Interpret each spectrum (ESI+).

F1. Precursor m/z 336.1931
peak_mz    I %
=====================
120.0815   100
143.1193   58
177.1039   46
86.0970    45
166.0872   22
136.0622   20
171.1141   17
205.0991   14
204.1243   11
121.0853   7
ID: [M+H]+ of C17H25N3O4; a weak lead is Gly-Leu-Phe, CC(C)CC(NC(=O)CN)C(=O)NC(Cc1ccccc1)C(=O)O or something close to it. (p = 0.52). Retention time: 158 s.
Structure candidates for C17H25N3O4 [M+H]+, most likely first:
  0.29 Gly-Leu-Phe, CC(C)CC(NC(=O)CN)C(=O)NC(Cc1ccccc1)C(=O)O
  0.05 Gly-Phe-Leu, CC(C)CC(NC(=O)C(Cc1ccccc1)NC(=O)CN)C(=O)O
  0.05 Gly-Phe-Ile, CCC(C)C(NC(=O)C(Cc1ccccc1)NC(=O)CN)C(=O)O
  0.05 Gly-Ile-Phe, CCC(C)C(NC(=O)CN)C(=O)NC(Cc1ccccc1)C(=O)O
  0.56 none of these
Peak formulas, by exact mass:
  204.1243 = C9H18NO4+ (C8H8N2 lost)
  171.1141 = C8H15N2O2+ (C9H11NO2 lost)
  166.0872 = C9H12NO2+ (C8H14N2O2 lost)
  120.0815 = C8H10N+
  86.0970 = C5H12N+

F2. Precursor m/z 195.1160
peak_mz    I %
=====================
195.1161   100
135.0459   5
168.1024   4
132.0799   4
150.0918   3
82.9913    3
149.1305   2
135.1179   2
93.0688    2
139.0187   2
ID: Unknown. Retention time: 181 s.

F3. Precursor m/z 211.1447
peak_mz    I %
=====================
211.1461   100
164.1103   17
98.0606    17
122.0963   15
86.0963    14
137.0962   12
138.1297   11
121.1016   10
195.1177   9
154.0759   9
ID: Small ions: 122.0963 C8H12N+, 121.1016 C9H13+, 98.0606 C5H8NO+, 86.0963 C5H12N+. Commonly read as 86.0963 (leucine or isoleucine immonium), though other structures fit. Retention time: 187 s.

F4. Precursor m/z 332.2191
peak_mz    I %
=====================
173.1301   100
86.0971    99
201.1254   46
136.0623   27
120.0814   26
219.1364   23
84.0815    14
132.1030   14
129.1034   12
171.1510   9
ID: Ion C15H30N3O5+, likely [M+H]+ of C15H29N3O5; structure open. (p = 0.98). Retention time: 152 s.
Peak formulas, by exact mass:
  219.1364 = C12H17N3O+•
  201.1254 = C12H15N3+•
  132.1030 = C6H14NO2+
  129.1034 = C6H13N2O+
  120.0814 = C8H10N+
  86.0971 = C5H12N+
  84.0815 = C5H10N+

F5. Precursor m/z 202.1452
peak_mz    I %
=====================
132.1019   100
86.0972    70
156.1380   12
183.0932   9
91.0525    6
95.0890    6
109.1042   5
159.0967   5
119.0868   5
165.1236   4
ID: Ion C10H20NO3+, likely [M+H]+ of C10H19NO3; structure open. A better scan would help confirm this. (p = 0.93). Retention time: 173 s.
Peak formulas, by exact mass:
  156.1380 = C9H18NO+ (CH2O2 lost)
  132.1019 = C6H14NO2+ (C4H6O lost)
  86.0972 = C5H12N+ (C5H8O3 lost)

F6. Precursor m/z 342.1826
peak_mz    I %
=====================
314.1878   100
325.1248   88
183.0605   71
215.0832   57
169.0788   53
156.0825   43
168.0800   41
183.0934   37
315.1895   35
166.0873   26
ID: Ion formula C19H24N3O3+; adduct and structure open. A better scan would help confirm this. Retention time: 173 s.

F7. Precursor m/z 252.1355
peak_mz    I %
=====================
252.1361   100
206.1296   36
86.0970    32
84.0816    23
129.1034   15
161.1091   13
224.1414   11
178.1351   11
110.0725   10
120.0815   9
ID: Ion C12H18N3O3+, likely [M+H]+ of C12H17N3O3; structure open. Class: Carboxylic acids and derivatives. (p = 0.74). Retention time: 135 s.
Peak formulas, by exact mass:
  252.1361 = C12H18N3O3+ precursor
  206.1296 = C11H16N3O+ (CH2O2 lost)
  178.1351 = C10H16N3+ (C2H2O3 lost)
  129.1034 = C6H13N2O+ (C6H5NO2 lost)
  120.0815 = C8H10N+ (C4H8N2O3 lost)
  86.0970 = C5H12N+ (C7H6N2O3 lost)
  84.0816 = C5H10N+ (C7H8N2O3 lost)

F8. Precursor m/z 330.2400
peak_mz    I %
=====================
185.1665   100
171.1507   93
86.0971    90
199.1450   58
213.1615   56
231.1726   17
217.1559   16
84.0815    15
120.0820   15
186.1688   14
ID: Ion C16H32N3O4+, likely [M+H]+ of C16H31N3O4; structure open. (p = 1.00). Retention time: 150 s.
Structure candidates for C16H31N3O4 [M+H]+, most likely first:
  0.08 Leu-Val-Val, CC(C)CC(N)C(=O)NC(C(=O)NC(C(=O)O)C(C)C)C(C)C
  0.04 Ile-Val-Val, CCC(C)C(N)C(=O)NC(C(=O)NC(C(=O)O)C(C)C)C(C)C
  0.88 none of these
Peak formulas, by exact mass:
  231.1726 = C14H21N3+•
  217.1559 = C10H21N2O3+ (C6H11NO lost)
  213.1615 = C11H21N2O2+ (C5H11NO2 lost)
  199.1450 = C10H19N2O2+ (C6H13NO2 lost)
  120.0820 = C8H10N+
  86.0971 = C5H12N+
  84.0815 = C5H10N+

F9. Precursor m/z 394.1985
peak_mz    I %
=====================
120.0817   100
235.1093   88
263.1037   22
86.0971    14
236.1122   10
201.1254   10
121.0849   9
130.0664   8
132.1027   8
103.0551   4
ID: [M+H]+ of C19H27N3O6; a weak lead is Leu-Phe-Asp, CC(C)CC(N)C(=O)NC(Cc1ccccc1)C(=O)NC(CC(=O)O)C(=O)O or something close to it. (p = 0.51). Retention time: 161 s.
Peak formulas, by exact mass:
  263.1037 = C13H15N2O4+ (C6H13NO2 lost)
  235.1093 = C12H15N2O3+ (C7H13NO3 lost)
  201.1254 = C12H15N3+•
  132.1027 = C6H14NO2+
  120.0817 = C8H10N+
  86.0971 = C5H12N+

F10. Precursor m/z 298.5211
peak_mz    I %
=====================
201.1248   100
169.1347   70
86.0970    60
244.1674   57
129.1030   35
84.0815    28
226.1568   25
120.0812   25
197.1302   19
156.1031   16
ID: Small ions: 86.0970 C5H12N+, 84.0815 C5H10N+. Commonly read as 86.0970 (leucine or isoleucine immonium), 84.0815 (lysine or pipecolate immonium), though other structures fit. Retention time: 144 s.

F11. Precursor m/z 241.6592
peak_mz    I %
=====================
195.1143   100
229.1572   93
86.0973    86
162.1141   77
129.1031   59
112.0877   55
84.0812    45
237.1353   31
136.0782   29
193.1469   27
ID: No confident match or formula. Retention time: 132 s.

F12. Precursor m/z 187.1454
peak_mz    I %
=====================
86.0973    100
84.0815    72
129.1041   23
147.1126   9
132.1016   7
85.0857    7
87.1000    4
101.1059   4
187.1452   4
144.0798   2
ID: Ion C9H19N2O2+, likely [M+H]+ of C9H18N2O2; structure open. Class: Carboxylic acids and derivatives. (p = 0.82). Retention time: 142 s.
Peak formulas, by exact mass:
  187.1452 = C9H19N2O2+ precursor
  147.1126 = C6H15N2O2+ (C3H4 lost)
  132.1016 = C6H14NO2+ (C3H5N lost)
  86.0973 = C5H12N+ (C4H7NO2 lost)
  84.0815 = C5H10N+ (C4H9NO2 lost)

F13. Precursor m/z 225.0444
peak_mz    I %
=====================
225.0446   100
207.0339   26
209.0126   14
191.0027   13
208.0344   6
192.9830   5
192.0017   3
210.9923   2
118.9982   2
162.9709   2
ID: Tentative composition C16H5N2+. Possibly formed in the source. Retention time: 173 s.

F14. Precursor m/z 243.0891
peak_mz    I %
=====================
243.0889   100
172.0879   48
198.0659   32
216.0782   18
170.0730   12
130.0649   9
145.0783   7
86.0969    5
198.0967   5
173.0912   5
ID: [M+H]+ of C12H10N4O2, probably lumichrome, Cc1cc2nc3[nH]c(=O)[nH]c(=O)c3nc2cc1C. (p = 0.89). Retention time: 167 s.
Structure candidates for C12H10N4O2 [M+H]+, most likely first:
  0.89 lumichrome, Cc1cc2nc3[nH]c(=O)[nH]c(=O)c3nc2cc1C
  0.11 none of these
Peak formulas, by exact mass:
  243.0889 = C12H11N4O2+ precursor
  216.0782 = C11H10N3O2+ (HCN lost)
  198.0659 = C11H8N3O+ (CH3NO lost)
  172.0879 = C10H10N3+ (C2HNO2 lost)
  130.0649 = C9H8N+ (C3H3N3O2 lost)

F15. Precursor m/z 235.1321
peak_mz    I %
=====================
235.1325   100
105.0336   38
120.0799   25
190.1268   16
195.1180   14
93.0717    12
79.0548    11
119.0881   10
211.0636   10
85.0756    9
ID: Small ions: 85.0756 C4H9N2+, 79.0548 C6H7+. Retention time: 188 s.

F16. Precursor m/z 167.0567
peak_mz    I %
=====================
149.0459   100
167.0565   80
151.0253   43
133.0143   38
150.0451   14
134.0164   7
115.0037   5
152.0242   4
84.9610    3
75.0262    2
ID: Tentative composition C6H15OS2+. Another ion of the same compound would help confirm this. (p = 0.87). Retention time: 165 s.
Peak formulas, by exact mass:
  167.0565 = C6H15OS2+ precursor
  151.0253 = C5H11OS2+ (CH4 lost)
  149.0459 = C6H13S2+ (H2O lost)
  133.0143 = C5H9S2+ (CH6O lost)

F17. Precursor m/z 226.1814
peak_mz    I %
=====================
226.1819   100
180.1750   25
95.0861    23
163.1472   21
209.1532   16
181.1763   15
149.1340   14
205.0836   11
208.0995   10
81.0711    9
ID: Tentative composition C13H24NO2+. Retention time: 192 s.

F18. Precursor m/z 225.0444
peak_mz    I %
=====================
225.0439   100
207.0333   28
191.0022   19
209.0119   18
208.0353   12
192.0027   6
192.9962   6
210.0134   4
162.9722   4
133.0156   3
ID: Tentative composition C16H5N2+. Possibly formed in the source. Retention time: 169 s.

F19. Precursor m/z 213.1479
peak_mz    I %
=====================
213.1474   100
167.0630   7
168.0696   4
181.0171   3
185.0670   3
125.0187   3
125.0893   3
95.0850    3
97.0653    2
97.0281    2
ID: Ion formula C12H21O3+; adduct and structure open. A better scan would help confirm this. Retention time: 192 s.

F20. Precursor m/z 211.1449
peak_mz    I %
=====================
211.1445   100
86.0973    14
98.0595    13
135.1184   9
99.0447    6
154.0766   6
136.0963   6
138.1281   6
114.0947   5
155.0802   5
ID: Tentative composition C11H19N2O2+. Retention time: 189 s.

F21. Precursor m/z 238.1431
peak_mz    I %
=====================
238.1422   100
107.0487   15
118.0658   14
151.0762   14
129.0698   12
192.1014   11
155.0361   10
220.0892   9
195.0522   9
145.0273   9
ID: Tentative composition C11H21NNaO3+. Another ion of the same compound would help confirm this. Retention time: 182 s.

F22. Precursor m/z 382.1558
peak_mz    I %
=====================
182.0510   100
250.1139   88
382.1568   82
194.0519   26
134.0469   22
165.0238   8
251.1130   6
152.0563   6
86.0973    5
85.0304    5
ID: [M+H]+ of C16H23N5O4S, probably CSc1nc(NCC=C(C)C)c2ncn(C3OC(CO)C(O)C3O)c2n1. (p = 0.75). Retention time: 190 s.
Structure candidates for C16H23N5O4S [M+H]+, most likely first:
  0.75 CSc1nc(NCC=C(C)C)c2ncn(C3OC(CO)C(O)C3O)c2n1
  0.25 none of these
Peak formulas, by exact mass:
  382.1568 = C16H24N5O4S+ precursor
  251.1130 = C11H15N4O3+ (C5H9NOS lost)
  194.0519 = C9H10N2OS+•
  182.0510 = C8H10N2OS+•
  165.0238 = C6H5N4S+
  152.0563 = C5H6N5O+
  134.0469 = C5H4N5+
  86.0973 = C5H12N+ (piece *NCC=C(C)C)

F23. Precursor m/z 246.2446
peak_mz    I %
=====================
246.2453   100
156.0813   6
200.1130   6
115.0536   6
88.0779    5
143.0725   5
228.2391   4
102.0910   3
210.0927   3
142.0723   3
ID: Unassigned. Retention time: 189 s.

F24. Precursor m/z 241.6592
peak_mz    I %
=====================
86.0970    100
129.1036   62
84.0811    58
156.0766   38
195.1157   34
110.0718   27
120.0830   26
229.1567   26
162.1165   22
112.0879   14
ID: No annotation. Retention time: 133 s.

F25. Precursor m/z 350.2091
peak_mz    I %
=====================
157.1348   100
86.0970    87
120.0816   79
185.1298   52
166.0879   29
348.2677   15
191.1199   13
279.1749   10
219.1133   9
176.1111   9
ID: [M+H]+ of C18H27N3O4; a weak lead is Ala-Leu-Phe, CC(C)CC(NC(=O)C(C)N)C(=O)NC(Cc1ccccc1)C(=O)O or something close to it. (p = 0.53). Retention time: 160 s.
Structure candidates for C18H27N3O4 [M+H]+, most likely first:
  0.40 Ala-Leu-Phe, CC(C)CC(NC(=O)C(C)N)C(=O)NC(Cc1ccccc1)C(=O)O
  0.04 Ala-Ile-Phe, CCC(C)C(NC(=O)C(C)N)C(=O)NC(Cc1ccccc1)C(=O)O
  0.03 Ala-Phe-Leu, CC(C)CC(NC(=O)C(Cc1ccccc1)NC(=O)C(C)N)C(=O)O
  0.53 none of these
Peak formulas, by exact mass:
  279.1749 = C18H21N3+•
  219.1133 = C12H15N2O2+ (C6H13NO2 lost)
  185.1298 = C9H17N2O2+ (C9H11NO2 lost)
  157.1348 = C8H17N2O+ (C10H11NO3 lost)
  120.0816 = C8H10N+
  86.0970 = C5H12N+

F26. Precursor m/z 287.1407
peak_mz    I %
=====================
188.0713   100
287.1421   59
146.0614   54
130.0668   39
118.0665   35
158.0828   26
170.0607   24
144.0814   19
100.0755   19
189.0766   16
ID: Small ions: 144.0814 C10H10N+. Retention time: 186 s.

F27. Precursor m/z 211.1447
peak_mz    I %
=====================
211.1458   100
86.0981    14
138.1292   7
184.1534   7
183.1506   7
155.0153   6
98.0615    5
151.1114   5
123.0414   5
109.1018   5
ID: Tentative composition C11H19N2O2+. Retention time: 188 s.

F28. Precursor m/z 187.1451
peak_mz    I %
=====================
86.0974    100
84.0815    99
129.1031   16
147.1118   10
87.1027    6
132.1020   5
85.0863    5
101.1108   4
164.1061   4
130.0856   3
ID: Ion C9H19N2O2+, likely [M+H]+ of C9H18N2O2; structure open. (p = 0.82). Retention time: 143 s.
Peak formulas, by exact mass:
  132.1020 = C6H14NO2+ (C3H5N lost)
  129.1031 = C6H13N2O+ (C3H6O lost)
  86.0974 = C5H12N+ (C4H7NO2 lost)
  84.0815 = C5H10N+ (C4H9NO2 lost)

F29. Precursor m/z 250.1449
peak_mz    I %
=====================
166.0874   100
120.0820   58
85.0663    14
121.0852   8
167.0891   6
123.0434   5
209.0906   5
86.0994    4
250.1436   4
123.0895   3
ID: Ion formula C14H20NO3+; adduct and structure open. A better scan would help confirm this. (p = 0.96). Retention time: 187 s.
Peak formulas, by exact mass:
  250.1436 = C14H20NO3+ precursor
  166.0874 = C9H12NO2+ (C5H8O lost)
  123.0434 = C7H7O2+ (C7H13NO lost)
  120.0820 = C8H10N+ (C6H10O3 lost)

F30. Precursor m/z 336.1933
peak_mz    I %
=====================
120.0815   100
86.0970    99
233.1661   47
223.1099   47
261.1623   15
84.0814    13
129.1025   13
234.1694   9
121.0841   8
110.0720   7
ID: [M+H]+ of C17H25N3O4; a weak lead is Leu-Phe-Gly, CC(C)CC(N)C(=O)NC(Cc1ccccc1)C(=O)NCC(=O)O or something close to it. Class: Polypeptides. (p = 0.52). Retention time: 145 s.
Structure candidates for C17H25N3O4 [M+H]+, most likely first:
  0.38 Leu-Phe-Gly, CC(C)CC(N)C(=O)NC(Cc1ccccc1)C(=O)NCC(=O)O
  0.07 Ile-Phe-Gly, CCC(C)C(N)C(=O)NC(Cc1ccccc1)C(=O)NCC(=O)O
  0.55 none of these
Peak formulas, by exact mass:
  233.1661 = C14H21N2O+ (C3H5NO3 lost)
  223.1099 = C14H13N3+•
  129.1025 = C6H13N2O+
  120.0815 = C8H10N+
  110.0720 = C5H8N3+
  86.0970 = C5H12N+
  84.0814 = C5H10N+

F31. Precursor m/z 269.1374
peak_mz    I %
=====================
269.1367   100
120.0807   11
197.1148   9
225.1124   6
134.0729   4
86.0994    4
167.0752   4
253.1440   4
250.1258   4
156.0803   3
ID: Small ions: 156.0803 C11H10N+, 120.0807 C8H10N+. Commonly read as 120.0807 (phenylalanine immonium), though other structures fit. Retention time: 181 s.

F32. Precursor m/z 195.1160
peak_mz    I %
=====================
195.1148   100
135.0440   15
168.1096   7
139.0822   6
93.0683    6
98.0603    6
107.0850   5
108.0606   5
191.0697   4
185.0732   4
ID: No annotation. Retention time: 182 s.

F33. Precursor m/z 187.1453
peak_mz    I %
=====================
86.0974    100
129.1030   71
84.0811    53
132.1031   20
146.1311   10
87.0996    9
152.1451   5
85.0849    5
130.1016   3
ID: Ion C9H19N2O2+, likely [M+H]+ of C9H18N2O2; structure open. (p = 0.80). Retention time: 134 s.
Peak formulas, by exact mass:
  132.1031 = C6H14NO2+ (C3H5N lost)
  129.1030 = C6H13N2O+ (C3H6O lost)
  86.0974 = C5H12N+ (C4H7NO2 lost)
  84.0811 = C5H10N+ (C4H9NO2 lost)

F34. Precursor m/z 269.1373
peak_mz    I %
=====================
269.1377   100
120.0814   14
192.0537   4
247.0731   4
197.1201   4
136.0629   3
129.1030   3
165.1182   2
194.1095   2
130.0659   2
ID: Small ions: 130.0659 C9H8N+, 129.1030 C6H13N2O+, 120.0814 C8H10N+. Commonly read as 120.0814 (phenylalanine immonium), though other structures fit. Retention time: 180 s.

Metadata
Organism: Eggerthella lenta
Instrument: maXis
Preparation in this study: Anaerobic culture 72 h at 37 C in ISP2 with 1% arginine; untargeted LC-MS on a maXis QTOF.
Method: maXis
Medium: ISP2 with 1% arginine
Setting: anaerobic, 37 C
Time: 72 h
Strain: DSM2243DSMZ
Project: UCSF E lenta cultures of 30 isolates
